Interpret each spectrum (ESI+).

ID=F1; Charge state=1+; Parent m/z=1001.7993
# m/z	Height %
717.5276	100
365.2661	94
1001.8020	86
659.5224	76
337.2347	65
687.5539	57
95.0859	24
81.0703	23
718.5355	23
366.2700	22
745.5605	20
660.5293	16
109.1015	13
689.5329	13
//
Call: Fragments with one fitting formula: 109.1015 C8H13+, 95.0859 C7H11+, 81.0703 C6H9+. Formula: undetermined. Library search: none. Retention time: 8.7 min.

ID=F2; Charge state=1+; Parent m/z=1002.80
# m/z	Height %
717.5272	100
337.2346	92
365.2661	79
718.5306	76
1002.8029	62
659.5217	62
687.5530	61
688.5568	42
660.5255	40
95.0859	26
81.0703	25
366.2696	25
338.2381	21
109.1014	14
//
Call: Fragments with one fitting formula: 109.1014 C8H13+, 95.0859 C7H11+, 81.0703 C6H9+. Formula: undetermined. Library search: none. Retention time: 8.7 min.

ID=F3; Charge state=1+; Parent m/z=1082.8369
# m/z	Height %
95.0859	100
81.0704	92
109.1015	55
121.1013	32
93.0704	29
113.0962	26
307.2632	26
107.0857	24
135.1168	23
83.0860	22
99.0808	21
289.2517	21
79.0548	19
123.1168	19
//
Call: Fragments with one fitting formula: 109.1015 C8H13+, 107.0857 C8H11+, 99.0808 C6H11O+, 95.0859 C7H11+, 93.0704 C7H9+, 83.0860 C6H11+, 81.0704 C6H9+, 79.0548 C6H7+. Formula: undetermined. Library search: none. Retention time: 8.8 min.

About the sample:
Source: Euphorbiaceae
Mass spectrometer: Q-Exactive Plus
Preparation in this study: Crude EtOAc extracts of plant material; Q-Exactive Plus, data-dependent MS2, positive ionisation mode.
Material: plant crude extract
Extract: ethyl acetate
Method: Q-Exactive Plus, ddMS2, positive mode
Setting: New Caledonia
Dataset: New Caledonian Euphorbiaceae part1
